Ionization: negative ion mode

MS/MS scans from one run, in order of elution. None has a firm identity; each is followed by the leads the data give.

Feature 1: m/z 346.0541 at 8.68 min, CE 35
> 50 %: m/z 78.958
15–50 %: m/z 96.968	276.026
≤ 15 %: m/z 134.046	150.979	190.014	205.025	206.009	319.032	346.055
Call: Reads as inorganic or metal-containing ion.

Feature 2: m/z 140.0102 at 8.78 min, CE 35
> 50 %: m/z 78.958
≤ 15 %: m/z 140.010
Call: Likely Ethanolamine phosphate, NCCOP(=O)(O)O (C2H8NO4P, [M-H]-). Likely class: Organic phosphoric acids and derivatives.
Peak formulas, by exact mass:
  78.958 O3P- metaphosphate
Possible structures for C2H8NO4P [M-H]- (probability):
  Ethanolamine phosphate, NCCOP(=O)(O)O, p=89%
  something else, p=11%

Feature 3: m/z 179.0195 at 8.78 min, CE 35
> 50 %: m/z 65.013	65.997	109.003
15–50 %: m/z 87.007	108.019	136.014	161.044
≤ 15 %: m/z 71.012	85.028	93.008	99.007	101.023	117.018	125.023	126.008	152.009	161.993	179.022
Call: Losses from the precursor: HNCO to 136.014. Fragments with one fitting formula: 108.019 C4H2N3O-, 87.007 C3H3O3-. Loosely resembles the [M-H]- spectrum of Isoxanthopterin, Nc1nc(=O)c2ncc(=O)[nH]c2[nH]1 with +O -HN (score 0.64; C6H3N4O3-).

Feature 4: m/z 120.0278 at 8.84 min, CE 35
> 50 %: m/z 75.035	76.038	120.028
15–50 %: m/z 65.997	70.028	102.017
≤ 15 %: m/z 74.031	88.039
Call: Losses from the precursor: H2O to 102.017, CO2 to 76.038, 3 H2O to 65.997. Fragments with one fitting formula: 70.028 C3H4NO-.

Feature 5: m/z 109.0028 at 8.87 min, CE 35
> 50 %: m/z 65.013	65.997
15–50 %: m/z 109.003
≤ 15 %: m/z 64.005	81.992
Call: Losses from the precursor: HCN to 81.992, HNCO to 65.997, CO2 to 65.013.

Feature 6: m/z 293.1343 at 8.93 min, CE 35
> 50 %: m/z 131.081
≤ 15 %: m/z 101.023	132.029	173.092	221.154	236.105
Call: Losses from the precursor: C6H10O5 to 131.081. Fragments with one fitting formula: 131.081 C5H11N2O2-. Ranked ion formulas (unconfirmed): C11H21N2O7- 0.47.

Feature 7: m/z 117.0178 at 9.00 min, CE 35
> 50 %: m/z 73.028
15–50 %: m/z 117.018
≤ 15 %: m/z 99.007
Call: Likely Succinic acid, O=C(O)CCC(=O)O (C4H6O4, [M-H]-).
Peak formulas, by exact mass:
  73.028 C3H5O2-
  99.007 C4H3O3-
  117.018 precursor
Possible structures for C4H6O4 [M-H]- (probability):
  Succinic acid, O=C(O)CCC(=O)O, p=78%
  something else, p=22%

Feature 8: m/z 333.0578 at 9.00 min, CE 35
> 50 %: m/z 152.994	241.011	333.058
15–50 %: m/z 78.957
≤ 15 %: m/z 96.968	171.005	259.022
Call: Likely formula C9H19O11P ([M-H]-, ion C9H18O11P-).

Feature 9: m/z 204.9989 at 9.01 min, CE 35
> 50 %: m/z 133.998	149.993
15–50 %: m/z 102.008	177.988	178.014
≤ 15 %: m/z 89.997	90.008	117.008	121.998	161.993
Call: Losses from the precursor: HCN to 177.988, HNCO to 161.993.

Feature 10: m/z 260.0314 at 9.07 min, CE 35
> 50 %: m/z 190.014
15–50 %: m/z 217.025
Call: Losses from the precursor: HNCO to 217.025. Ranked ion formulas (unconfirmed): C9H11NO6P- 0.89. Top candidate: [M-H]- of C9H12NO6P.

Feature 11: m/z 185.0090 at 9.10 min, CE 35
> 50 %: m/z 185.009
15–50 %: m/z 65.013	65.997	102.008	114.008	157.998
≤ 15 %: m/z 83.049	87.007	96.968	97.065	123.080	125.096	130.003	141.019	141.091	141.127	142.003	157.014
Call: Losses from the precursor: HCN to 157.998, CO to 157.014, HNCO to 142.003, CO2 to 141.019. Fragments with one fitting formula: 87.007 C3H3O3-.

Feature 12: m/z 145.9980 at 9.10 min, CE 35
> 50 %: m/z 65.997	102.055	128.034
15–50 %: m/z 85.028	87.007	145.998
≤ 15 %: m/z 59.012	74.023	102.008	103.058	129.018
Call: No confident match or formula. The spectrum may be mixed.

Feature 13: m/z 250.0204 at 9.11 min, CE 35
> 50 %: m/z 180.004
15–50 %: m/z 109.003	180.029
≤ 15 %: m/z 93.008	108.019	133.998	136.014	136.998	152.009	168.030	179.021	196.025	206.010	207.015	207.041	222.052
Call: Losses from the precursor: HNCO to 207.015, C2H8NO4P to 109.003. Fragments with one fitting formula: 108.019 C4H2N3O-.

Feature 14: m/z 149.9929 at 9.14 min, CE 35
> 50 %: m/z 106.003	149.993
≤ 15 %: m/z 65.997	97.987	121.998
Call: Losses from the precursor: CO to 121.998, CO2 to 106.003.

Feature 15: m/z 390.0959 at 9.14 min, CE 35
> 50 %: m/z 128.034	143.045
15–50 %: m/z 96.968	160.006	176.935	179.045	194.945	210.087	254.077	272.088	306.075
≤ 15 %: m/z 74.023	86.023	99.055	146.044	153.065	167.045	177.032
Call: Fragments with one fitting formula: 143.045 C5H7N2O3-, 86.023 C3H4NO2-, 74.023 C2H4NO2-.

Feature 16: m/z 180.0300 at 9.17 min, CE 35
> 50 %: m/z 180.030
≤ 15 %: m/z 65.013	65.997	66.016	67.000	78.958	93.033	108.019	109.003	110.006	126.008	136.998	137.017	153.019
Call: Losses from the precursor: HCN to 153.019.

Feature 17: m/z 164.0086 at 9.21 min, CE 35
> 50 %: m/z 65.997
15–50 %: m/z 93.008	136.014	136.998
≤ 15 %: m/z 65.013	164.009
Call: Reads as magnesium adduct ion (MgC5H4N2O3-).

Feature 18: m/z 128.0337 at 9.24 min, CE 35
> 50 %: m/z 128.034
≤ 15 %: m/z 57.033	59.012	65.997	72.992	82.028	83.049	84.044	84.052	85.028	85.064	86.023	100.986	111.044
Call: Losses from the precursor: C2H2O to 86.023, HNCO to 85.028, CO2 to 84.044, CH2O2 to 82.028. Fragments with one fitting formula: 86.023 C3H4NO2-, 72.992 C2HO3-, 59.012 C2H3O2-, 57.033 C3H5O-.

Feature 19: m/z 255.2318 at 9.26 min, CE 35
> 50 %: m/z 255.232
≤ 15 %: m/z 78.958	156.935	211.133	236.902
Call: Ion formula probably C16H31O2-.

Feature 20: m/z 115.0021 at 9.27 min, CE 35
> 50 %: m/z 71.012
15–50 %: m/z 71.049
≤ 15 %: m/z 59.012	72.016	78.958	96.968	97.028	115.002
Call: [M-H-H2O]- of C4H6O5; probably Malic acid, O=C(O)CC(O)C(=O)O or a near isomer. Another ion of the same compound would help confirm this.
Peak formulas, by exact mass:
  71.012 C3H3O2-
  115.002 precursor

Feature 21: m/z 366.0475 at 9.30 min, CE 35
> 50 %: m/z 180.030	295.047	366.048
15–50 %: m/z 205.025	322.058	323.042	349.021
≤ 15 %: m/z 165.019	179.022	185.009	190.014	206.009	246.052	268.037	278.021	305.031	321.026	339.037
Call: Losses from the precursor: NH3 to 349.021, HNCO to 323.042, CO2 to 322.058, C6H8O6 to 190.014. Ranked ion formulas (unconfirmed): C15H13ClN3O6- 0.18.

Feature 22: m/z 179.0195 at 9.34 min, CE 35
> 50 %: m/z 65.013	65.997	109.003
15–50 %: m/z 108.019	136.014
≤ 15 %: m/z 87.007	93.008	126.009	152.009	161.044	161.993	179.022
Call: Losses from the precursor: HNCO to 136.014. Fragments with one fitting formula: 108.019 C4H2N3O-, 87.007 C3H3O3-. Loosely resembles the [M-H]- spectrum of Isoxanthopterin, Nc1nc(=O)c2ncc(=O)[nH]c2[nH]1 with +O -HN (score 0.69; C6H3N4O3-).

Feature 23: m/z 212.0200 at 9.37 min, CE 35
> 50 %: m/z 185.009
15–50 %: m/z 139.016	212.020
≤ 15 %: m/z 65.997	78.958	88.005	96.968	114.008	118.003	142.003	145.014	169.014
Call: Losses from the precursor: HCN to 185.009. Ranked ion formulas (unconfirmed): C8H6NO6- 0.95. Top candidate: [M-H]- of C8H7NO6. If C8H6NO6-: fragments: 185.009 C7H5O6-, 169.014 C7H5O5-, 88.005 C2H2NO3-.

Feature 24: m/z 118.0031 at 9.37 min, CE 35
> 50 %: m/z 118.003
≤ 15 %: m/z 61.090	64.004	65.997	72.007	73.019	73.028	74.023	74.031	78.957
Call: Unassigned.

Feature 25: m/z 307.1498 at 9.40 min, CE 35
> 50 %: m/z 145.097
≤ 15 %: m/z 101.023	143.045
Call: Likely fructosyl-lysine, NC(CCCCNCC(=O)C(O)C(O)C(O)CO)C(=O)O (C12H24N2O7, [M-H]-). Likely class: Carboxylic acids and derivatives.
Peak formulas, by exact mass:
  101.023 C4H5O3-
  145.097 C6H13N2O2- (piece *NCCCCC(N)C(=O)O)
Possible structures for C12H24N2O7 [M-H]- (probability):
  fructosyl-lysine, NC(CCCCNCC(=O)C(O)C(O)C(O)CO)C(=O)O, p=83%
  something else, p=17%
